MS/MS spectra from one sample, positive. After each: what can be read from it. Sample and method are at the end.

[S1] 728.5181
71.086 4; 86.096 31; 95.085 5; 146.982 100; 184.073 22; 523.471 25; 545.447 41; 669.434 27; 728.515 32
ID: Likely formula C38H76NO8P ([M+Na]+, ion C38H76NNaO8P+). Likely class: Glycerophospholipids. Estimated probability 0.91. Elutes at 990 s.
Peaks: m/z 728.515 C38H76NNaO8P+ precursor | m/z 146.982 C2H5NaO4P+ | m/z 95.085 C7H11+ | m/z 86.096 C5H12N+ | m/z 71.086 C5H11+

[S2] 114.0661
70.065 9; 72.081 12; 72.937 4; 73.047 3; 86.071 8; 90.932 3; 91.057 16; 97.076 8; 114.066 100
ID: The ion is C4H8N3O+. Elutes at 991 s.

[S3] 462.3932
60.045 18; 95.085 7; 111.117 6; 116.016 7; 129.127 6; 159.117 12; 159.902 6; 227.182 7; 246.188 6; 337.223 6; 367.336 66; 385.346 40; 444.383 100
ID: [M+H]+ of C29H51NO3; a weak lead is CC(=O)NC1CC2C3CCC(C(C)CCCC(C)C)C3(C)CCC2C2(C)CCC(O)CC12O or something close to it. Likely class: Steroids and steroid derivatives. Estimated probability 0.52. Elutes at 993 s.
Chance of each structure for C29H51NO3 [M+H]+: CC(=O)NC1CC2C3CCC(C(C)CCCC(C)C)C3(C)CCC2C2(C)CCC(O)CC12O 30% | CC(=O)OC1CCC2(C)C3CCC4(C)C(C(C)CCCC(C)C)CCC4C3CC(O)C2(N)C1 5% | CC(=O)OC1CCC2(C)C(C1)C(O)C(N)C1C3CCC(C(C)CCCC(C)C)C3(C)CCC12 3% | other 62%
Peaks: m/z 444.383 C29H50NO2+ (loss of H2O) | m/z 385.346 C27H45O+ (loss of C2H7NO2) | m/z 367.336 C27H43+ (loss of C2H9NO3) | m/z 159.117 C12H15+ | m/z 129.127 C8H17O+ | m/z 111.117 C8H15+ | m/z 95.085 C7H11+ | m/z 60.045 C2H6NO+

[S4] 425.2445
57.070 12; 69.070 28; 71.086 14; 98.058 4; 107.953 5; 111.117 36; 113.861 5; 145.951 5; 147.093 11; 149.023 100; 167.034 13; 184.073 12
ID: Candidate ion formulas, none certain: C23H38O5P+ 0.82. Top candidate: [M+H]+ of C23H37O5P. Assuming C23H38O5P+: main product ions: 111.117 C8H15+, 71.086 C5H11+, 69.070 C5H9+, 57.070 C4H9+. Elutes at 993 s.

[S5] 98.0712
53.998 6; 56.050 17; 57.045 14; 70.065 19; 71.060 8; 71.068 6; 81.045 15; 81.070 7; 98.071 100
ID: The ion is C4H8N3+. Estimated probability 1.00. Elutes at 999 s.
Peaks: m/z 98.071 C4H8N3+ precursor | m/z 81.045 C4H5N2+ (loss of NH3) | m/z 71.060 C3H7N2+ (loss of HCN) | m/z 57.045 C2H5N2+ (loss of C2H3N) | m/z 56.050 C3H6N+ (loss of CH2N2)

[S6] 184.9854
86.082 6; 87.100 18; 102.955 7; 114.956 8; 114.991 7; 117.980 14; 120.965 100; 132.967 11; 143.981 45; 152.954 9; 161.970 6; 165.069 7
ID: Reads as inorganic or metal-containing ion. Estimated probability 0.80. Elutes at 1000 s.

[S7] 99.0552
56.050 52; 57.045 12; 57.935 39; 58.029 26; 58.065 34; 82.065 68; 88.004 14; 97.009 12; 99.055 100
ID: Tentative composition C4H7N2O+. Elutes at 1007 s.

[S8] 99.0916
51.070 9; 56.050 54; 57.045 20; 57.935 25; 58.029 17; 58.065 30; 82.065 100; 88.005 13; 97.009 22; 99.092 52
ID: Likely formula C5H10N2 ([M+H]+, ion C5H11N2+). Estimated probability 0.76. Elutes at 1008 s.
Peaks: m/z 99.092 C5H11N2+ precursor | m/z 82.065 C5H8N+ (loss of NH3) | m/z 58.065 C3H8N+ (loss of C2H3N) | m/z 57.045 C2H5N2+ (loss of C3H6) | m/z 56.050 C3H6N+ (loss of C2H5N)

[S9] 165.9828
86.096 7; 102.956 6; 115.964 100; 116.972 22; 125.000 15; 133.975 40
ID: Reads as inorganic or metal-containing ion. Estimated probability 0.80. Elutes at 1009 s.

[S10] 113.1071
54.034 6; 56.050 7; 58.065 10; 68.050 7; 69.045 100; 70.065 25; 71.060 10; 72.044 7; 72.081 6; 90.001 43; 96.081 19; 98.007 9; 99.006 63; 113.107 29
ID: Likely formula C6H12N2 ([M+H]+, ion C6H13N2+). Estimated probability 0.88. Elutes at 1010 s.
Peaks: m/z 113.107 C6H13N2+ precursor | m/z 96.081 C6H10N+ (loss of NH3) | m/z 72.081 C4H10N+ (loss of C2H3N) | m/z 71.060 C3H7N2+ (loss of C3H6) | m/z 70.065 C4H8N+ (loss of C2H5N) | m/z 69.045 C3H5N2+ (loss of C3H8) | m/z 68.050 C4H6N+ (loss of C2H7N) | m/z 58.065 C3H8N+ (loss of C3H5N) | m/z 56.050 C3H6N+ (loss of C3H7N) | m/z 54.034 C3H4N+ (loss of C3H9N)

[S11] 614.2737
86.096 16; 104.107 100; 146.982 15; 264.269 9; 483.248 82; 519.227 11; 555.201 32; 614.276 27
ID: Neutral losses: C3H9N to 555.201. Low-mass fragments fit 104.107 C5H14NO+, 86.096 C5H12N+. Elutes at 1011 s.

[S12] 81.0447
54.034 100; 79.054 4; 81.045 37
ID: Neutral losses: HCN to 54.034. Low-mass fragments fit 54.034 C3H4N+. Candidate ion formulas, none certain: C4H5N2+ 0.84. Top candidate: [M+H]+ of C4H4N2. Elutes at 1012 s.

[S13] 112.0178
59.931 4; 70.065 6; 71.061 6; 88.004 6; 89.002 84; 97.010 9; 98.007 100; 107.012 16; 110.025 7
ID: No annotation. Elutes at 1013 s.

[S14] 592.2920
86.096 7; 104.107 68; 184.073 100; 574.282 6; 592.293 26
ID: Low-mass fragments fit 104.107 C5H14NO+, 86.096 C5H12N+. Elutes at 1015 s.

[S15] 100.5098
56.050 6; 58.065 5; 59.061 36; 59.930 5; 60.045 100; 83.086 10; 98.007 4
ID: No annotation. Elutes at 1023 s.

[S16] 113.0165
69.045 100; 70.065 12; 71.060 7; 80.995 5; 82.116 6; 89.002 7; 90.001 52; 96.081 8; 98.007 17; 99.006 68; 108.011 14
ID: Unassigned. Elutes at 1025 s.

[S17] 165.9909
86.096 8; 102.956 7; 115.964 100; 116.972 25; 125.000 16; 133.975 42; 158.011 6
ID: Reads as inorganic or metal-containing ion. Estimated probability 0.80. Elutes at 1028 s.

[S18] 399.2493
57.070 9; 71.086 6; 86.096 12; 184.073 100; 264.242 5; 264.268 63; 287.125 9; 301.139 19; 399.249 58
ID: Low-mass fragments fit 86.096 C5H12N+, 71.086 C5H11+, 57.070 C4H9+. Elutes at 1030 s.

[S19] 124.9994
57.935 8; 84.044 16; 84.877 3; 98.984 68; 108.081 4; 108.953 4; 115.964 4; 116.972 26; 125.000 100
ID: Reads as inorganic or metal-containing ion. Estimated probability 0.80. Elutes at 1033 s.

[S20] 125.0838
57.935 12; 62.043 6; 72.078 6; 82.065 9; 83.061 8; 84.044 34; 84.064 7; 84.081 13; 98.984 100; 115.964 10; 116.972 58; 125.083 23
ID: Low-mass fragments fit 84.081 C5H10N+, 84.044 C4H6NO+, 83.061 C4H7N2+, 82.065 C5H8N+. Elutes at 1033 s.

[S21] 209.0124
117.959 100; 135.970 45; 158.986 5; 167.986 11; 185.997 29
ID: Reads as inorganic or metal-containing ion. Estimated probability 0.80. Elutes at 1036 s.

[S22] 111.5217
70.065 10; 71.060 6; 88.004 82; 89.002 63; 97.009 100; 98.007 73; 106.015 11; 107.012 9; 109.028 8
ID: No annotation. Elutes at 1038 s.

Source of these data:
Organism or sample type: Homo sapiens
Material: serum (reference material SRM 971)
Method: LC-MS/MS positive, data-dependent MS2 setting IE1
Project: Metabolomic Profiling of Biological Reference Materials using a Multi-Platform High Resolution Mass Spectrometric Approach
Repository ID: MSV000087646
